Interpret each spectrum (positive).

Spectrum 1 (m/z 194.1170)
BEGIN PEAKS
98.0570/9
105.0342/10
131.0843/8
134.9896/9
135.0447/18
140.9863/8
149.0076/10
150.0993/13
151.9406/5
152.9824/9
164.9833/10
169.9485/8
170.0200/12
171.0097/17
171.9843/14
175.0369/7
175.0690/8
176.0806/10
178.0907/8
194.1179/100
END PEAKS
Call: Tentative composition C11H16NO2+. Observed at 2.2 min.

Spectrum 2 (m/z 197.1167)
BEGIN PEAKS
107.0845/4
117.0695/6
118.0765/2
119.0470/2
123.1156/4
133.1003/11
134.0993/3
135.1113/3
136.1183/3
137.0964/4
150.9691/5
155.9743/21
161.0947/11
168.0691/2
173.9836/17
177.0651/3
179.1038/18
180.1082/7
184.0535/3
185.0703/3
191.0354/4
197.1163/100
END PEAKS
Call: C11H17O3+; most likely C11H16O3 as [M+H]+. No structure assigned. Observed at 2.2 min.

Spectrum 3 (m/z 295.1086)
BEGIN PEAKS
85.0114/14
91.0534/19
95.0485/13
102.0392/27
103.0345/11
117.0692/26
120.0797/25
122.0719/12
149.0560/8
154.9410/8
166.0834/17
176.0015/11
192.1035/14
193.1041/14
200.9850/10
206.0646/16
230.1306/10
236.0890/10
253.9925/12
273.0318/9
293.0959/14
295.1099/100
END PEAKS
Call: Tentative composition C14H19N2O3S+. A better scan would help confirm this. Observed at 2.2 min.

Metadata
Species: Mus musculus
Acquired on: maXis
Health: autism spectrum disorder model
Data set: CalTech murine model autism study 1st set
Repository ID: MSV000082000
